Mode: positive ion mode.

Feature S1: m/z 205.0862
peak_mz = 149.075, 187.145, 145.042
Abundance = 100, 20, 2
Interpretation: Best ion formula, uncertain: C12H13O3+. This scan alone may not settle the call. Much of the strong signal is not assigned to this ion. Retention time: 32.4 min.

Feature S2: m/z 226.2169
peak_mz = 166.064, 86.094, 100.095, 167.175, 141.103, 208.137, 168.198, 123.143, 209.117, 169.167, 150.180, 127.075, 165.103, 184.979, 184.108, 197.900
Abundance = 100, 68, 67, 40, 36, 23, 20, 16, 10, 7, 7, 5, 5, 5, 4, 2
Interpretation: Best ion formula, uncertain: C14H28NO+. This scan alone may not settle the call. Much of the strong signal is not assigned to this ion. Retention time: 32.6 min.

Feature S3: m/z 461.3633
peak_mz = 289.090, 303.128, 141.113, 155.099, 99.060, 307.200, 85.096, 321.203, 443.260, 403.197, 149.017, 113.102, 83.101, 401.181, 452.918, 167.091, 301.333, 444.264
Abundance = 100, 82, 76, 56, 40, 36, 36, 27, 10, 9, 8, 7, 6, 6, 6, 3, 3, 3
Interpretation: Best ion formula, uncertain: C29H49O4+. Another ion of the same compound would help confirm this. Much of the strong signal is not assigned to this ion. Retention time: 32.7 min.

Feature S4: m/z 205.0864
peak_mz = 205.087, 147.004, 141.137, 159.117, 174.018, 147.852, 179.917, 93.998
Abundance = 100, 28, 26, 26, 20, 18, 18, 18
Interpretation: Best ion formula, uncertain: C12H13O3+. This scan alone may not settle the call. Retention time: 32.8 min.

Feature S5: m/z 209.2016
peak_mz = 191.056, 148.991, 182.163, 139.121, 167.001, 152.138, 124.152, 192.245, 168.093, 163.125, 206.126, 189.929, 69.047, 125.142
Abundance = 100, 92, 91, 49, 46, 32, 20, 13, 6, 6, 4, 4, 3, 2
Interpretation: Composition C13H25N2+; not identified further. This scan alone may not settle the call. Much of the strong signal is not assigned to this ion. Retention time: 32.8 min.

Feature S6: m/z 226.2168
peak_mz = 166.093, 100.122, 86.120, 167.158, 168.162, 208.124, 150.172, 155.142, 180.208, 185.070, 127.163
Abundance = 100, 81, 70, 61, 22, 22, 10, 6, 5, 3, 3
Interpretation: Best ion formula, uncertain: C14H28NO+. This scan alone may not settle the call. Much of the strong signal is not assigned to this ion. Retention time: 33.0 min.

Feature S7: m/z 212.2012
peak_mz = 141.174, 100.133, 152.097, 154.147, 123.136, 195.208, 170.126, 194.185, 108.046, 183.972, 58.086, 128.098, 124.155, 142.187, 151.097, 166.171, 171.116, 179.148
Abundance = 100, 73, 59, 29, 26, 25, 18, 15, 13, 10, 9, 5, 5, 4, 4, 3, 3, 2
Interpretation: Best ion formula, uncertain: C13H26NO+. Much of the strong signal is not assigned to this ion. Retention time: 33.0 min.

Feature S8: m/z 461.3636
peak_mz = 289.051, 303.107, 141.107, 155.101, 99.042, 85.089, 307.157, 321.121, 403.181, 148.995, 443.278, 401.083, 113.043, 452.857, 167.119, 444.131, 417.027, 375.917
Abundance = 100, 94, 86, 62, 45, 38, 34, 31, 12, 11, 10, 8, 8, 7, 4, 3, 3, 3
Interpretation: Best ion formula, uncertain: C29H49O4+. Another ion of the same compound would help confirm this. Much of the strong signal is not assigned to this ion. Retention time: 33.1 min.

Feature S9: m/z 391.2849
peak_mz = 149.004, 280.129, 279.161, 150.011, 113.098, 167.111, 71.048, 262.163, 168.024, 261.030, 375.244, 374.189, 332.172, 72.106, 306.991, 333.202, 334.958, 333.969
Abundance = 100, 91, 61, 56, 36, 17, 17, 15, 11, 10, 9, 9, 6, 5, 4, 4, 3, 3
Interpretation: Best ion formula, uncertain: C24H39O4+. Much of the strong signal is not assigned to this ion. Retention time: 33.1 min.

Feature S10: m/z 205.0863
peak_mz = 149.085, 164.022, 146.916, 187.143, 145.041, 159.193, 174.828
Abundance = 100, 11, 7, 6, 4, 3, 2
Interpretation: Best ion formula, uncertain: C12H13O3+. This scan alone may not settle the call. Much of the strong signal is not assigned to this ion. Retention time: 33.2 min.

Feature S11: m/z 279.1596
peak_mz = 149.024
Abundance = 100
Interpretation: C16H23O4+; most likely C16H22O4 as [M+H]+. No structure assigned. Likely class: Benzene and substituted derivatives. Retention time: 33.3 min.
Peaks:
149.024 C8H5O3+
Possible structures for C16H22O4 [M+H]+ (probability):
0.30 Dibutyl phthalate, CCCCOC(=O)c1ccccc1C(=O)OCCCC
0.07 Diisobutyl phthalate, CC(C)COC(=O)c1ccccc1C(=O)OCC(C)C
0.06 Octyl hydrogen phthalate, CCCCCCCCOC(=O)c1ccccc1C(=O)O
0.57 other

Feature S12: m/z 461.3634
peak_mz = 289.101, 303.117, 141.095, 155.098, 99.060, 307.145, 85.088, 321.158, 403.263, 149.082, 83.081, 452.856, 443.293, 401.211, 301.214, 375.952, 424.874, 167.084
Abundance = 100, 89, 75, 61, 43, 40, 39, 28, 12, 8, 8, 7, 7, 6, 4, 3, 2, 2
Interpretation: Best ion formula, uncertain: C29H49O4+. Another ion of the same compound would help confirm this. Much of the strong signal is not assigned to this ion. Retention time: 33.4 min.

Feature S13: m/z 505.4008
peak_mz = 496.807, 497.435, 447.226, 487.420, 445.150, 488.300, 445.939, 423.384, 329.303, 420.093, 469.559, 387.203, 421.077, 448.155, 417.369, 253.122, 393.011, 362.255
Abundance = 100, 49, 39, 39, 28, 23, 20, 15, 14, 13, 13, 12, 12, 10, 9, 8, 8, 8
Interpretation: Best ion formula, uncertain: C30H53N2O4+. This scan alone may not settle the call. Much of the strong signal is not assigned to this ion. Retention time: 33.5 min.

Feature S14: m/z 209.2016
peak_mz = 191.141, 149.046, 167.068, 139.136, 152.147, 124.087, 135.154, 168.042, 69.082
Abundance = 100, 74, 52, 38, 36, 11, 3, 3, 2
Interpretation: Unknown. Retention time: 33.6 min.

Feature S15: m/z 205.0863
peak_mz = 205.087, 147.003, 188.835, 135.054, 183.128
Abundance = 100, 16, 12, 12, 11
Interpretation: Best ion formula, uncertain: C12H13O3+. Retention time: 33.8 min.

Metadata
Organism: Homo sapiens
MS platform: LTQ Velos ETD
This injection: material: cerebrospinal fluid; clinical group: reference population (no known metabolic disease); method: lipidomics LC-MS/MS positive mode
Dataset: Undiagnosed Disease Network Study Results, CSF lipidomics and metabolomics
